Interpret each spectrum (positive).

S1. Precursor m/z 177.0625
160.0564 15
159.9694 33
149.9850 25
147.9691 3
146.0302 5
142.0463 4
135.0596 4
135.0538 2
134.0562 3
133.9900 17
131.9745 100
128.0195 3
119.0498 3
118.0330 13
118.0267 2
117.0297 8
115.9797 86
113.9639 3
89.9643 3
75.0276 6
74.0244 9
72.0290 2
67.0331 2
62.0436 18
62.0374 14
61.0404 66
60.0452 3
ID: Best ion formula, uncertain: C4H9N4O4+. This scan alone may not settle the call. Some main peaks are unassigned, so the spectrum may be mixed. Eluted at 218 s.

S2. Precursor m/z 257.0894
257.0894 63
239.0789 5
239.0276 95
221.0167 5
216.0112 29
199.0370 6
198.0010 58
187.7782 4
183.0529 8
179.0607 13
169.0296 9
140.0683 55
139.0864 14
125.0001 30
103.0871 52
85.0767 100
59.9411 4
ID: Fragments with one fitting formula: 103.0871 C4H11N2O+, 85.0767 C4H9N2+. Eluted at 218 s.

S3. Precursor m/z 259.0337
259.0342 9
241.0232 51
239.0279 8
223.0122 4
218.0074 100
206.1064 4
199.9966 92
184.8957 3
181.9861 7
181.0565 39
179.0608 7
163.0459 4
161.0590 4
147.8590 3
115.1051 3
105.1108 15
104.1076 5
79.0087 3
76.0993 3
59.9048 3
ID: Neutral losses: H2O to 241.0232. Tentative formulas, best first: C13H8FN2OS+ (52% of fragment height). Eluted at 219 s.

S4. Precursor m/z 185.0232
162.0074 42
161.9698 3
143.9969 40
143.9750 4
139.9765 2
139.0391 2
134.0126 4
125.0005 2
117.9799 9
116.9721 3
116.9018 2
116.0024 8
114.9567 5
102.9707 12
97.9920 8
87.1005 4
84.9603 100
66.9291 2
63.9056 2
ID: Probably not a sample metabolite as such: calcium adduct ion, CaC5H9N2O3+. Eluted at 220 s.

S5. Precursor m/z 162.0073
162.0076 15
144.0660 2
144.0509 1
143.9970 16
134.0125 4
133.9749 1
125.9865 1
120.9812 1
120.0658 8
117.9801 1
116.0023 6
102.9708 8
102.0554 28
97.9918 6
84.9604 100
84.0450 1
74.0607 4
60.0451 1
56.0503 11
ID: Probably not a sample metabolite as such: calcium adduct ion, CaC3H8NO4+. Eluted at 222 s.

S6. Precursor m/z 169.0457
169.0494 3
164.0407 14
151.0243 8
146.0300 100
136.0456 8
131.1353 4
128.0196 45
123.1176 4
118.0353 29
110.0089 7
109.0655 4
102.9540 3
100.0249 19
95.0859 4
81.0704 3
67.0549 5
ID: Probably not a sample metabolite as such: magnesium adduct ion, MgC5H9N2O3+. Eluted at 222 s.

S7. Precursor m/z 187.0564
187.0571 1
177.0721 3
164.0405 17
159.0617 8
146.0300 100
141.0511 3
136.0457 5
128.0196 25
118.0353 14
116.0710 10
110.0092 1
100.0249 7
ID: Probably not a sample metabolite as such: magnesium adduct ion, MgC5H11N2O4+. Eluted at 222 s.

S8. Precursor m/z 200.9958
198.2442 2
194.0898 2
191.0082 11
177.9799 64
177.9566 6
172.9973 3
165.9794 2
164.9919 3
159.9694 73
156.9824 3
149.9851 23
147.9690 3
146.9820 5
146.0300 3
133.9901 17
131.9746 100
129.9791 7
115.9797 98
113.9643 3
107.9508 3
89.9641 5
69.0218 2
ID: Reads as inorganic or metal-containing ion. Eluted at 222 s.

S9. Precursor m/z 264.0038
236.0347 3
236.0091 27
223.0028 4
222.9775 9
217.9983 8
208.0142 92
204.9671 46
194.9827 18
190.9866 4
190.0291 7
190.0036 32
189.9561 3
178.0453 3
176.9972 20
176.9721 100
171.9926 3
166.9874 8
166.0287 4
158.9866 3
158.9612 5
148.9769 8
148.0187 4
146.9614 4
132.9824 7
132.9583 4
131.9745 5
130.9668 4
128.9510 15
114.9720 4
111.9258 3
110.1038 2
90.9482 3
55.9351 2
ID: Reads as inorganic or metal-containing ion. Eluted at 222 s.

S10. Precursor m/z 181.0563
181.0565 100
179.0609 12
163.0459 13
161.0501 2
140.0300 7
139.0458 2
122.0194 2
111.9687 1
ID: Neutral losses: H2O to 163.0459, HF to 161.0501, C2H2O to 139.0458. Eluted at 224 s.

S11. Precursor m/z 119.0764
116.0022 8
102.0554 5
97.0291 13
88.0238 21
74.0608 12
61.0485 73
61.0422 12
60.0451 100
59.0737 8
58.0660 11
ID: Fragments with one fitting formula: 58.0660 C3H8N+. Eluted at 224 s.

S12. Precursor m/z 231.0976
231.0980 42 C9H15N2O5+ (precursor)
214.1186 3
214.0710 8 C9H12NO5+ (NH3 lost)
213.0871 27 C9H13N2O4+ (H2O lost)
196.0607 70 C9H10NO4+ (H2O + NH3 lost)
195.0766 6 C9H11N2O3+ (2 H2O lost)
185.0920 7 C8H13N2O3+ (CH2O2 lost)
173.1164 2
171.0766 36 C7H11N2O3+ (C2H4O2 lost)
159.0614 3
154.9254 2
127.0872 2
125.0710 3
116.0710 100 C5H10NO2+
113.9641 2
113.1056 2
88.0399 28 C3H6NO2+
84.0813 2
70.0658 17 C4H8N+
70.0297 2
60.0452 2
ID: Tentatively Aspartyl-proline, NC(CC(=O)O)C(=O)N1CCCC1C(=O)O or a related isomer (C9H14N2O5, [M+H]+). Class: Carboxylic acids and derivatives. Eluted at 225 s.
Ranked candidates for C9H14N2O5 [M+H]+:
- Aspartyl-proline, NC(CC(=O)O)C(=O)N1CCCC1C(=O)O (0.60)
- something else (0.40)

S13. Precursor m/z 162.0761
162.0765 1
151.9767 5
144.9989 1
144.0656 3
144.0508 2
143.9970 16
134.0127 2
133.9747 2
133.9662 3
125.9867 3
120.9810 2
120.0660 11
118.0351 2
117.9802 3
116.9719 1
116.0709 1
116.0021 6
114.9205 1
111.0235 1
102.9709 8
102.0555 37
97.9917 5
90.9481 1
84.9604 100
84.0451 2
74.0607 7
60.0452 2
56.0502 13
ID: C6H12NO4+; most likely C6H11NO4 as [M+H]+. No structure assigned. Some main peaks are unassigned, so the spectrum may be mixed. Eluted at 225 s.

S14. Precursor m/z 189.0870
189.0872 100 C7H13N2O4+ (precursor)
171.0768 8 C7H11N2O3+ (H2O lost)
171.0310 4
171.0057 8
166.0380 13
166.0296 4
161.0594 8
148.0606 11 C5H10NO4+ (C2H3N lost)
148.0276 60
145.1124 2
144.0657 8 C6H10NO3+ (CH3NO lost)
143.0816 7 C6H11N2O2+ (CH2O2 lost)
138.0432 3
131.0343 4 C5H7O4+ (C2H6N2 lost)
130.0502 28 C5H8NO3+ (C2H5NO lost)
130.0172 22
129.9791 7
126.9557 3
126.0918 3
125.0711 3 C6H9N2O+ (CH2O2 + H2O lost)
120.0326 9 C6H4N2O+•
102.0555 22 C4H8NO2+ (C3H5NO2 lost)
102.0223 7
85.0291 4 C4H5O2+
84.0451 34 C4H6NO+
51.9269 2
ID: C7H13N2O4+; most likely C7H12N2O4 as [M+H]+. No structure assigned. Class: Carboxylic acids and derivatives. Eluted at 226 s.
Ranked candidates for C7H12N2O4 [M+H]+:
- 2-(1-aminoethylideneamino)pentanedioic acid, CC(N)=NC(CCC(=O)O)C(=O)O (0.09)
- 2-(methyliminomethylamino)pentanedioic acid, CN=CNC(CCC(=O)O)C(=O)O (0.04)
- something else (0.87)

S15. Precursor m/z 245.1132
245.1140 2 C10H17N2O5+ (precursor)
227.1028 100 C10H15N2O4+ (H2O lost)
226.9542 4
209.0921 10 C10H13N2O3+ (2 H2O lost)
181.0971 12 C9H13N2O2+ (CH2O2 + H2O lost)
167.0553 3
151.0238 2
151.0149 2
131.9743 3
130.1191 2
116.0710 74 C5H10NO2+
102.0556 5 C4H8NO2+
84.0450 27 C4H6NO+
70.0658 11 C4H8N+
ID: Tentatively Glu-Pro, NC(CCC(=O)O)C(=O)N1CCCC1C(=O)O or a related isomer (C10H16N2O5, [M+H]+). Class: Carboxylic acids and derivatives. Eluted at 226 s.
Ranked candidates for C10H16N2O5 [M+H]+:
- Glu-Pro, NC(CCC(=O)O)C(=O)N1CCCC1C(=O)O (0.55)
- something else (0.45)

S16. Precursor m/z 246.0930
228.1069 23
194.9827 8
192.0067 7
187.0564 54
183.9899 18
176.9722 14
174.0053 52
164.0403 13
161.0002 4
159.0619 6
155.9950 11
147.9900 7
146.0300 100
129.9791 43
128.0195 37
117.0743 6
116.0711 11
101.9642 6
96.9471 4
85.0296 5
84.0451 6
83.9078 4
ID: Fragments with one fitting formula: 116.0711 C5H10NO2+, 84.0451 C4H6NO+. Eluted at 227 s.

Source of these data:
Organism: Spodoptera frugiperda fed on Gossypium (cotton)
Instrument: Q Exactive
Preparation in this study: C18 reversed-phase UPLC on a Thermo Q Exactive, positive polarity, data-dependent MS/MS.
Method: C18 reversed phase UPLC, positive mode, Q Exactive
Material: larval midgut content
Study: Massive Cotton pos gutcontent faeces
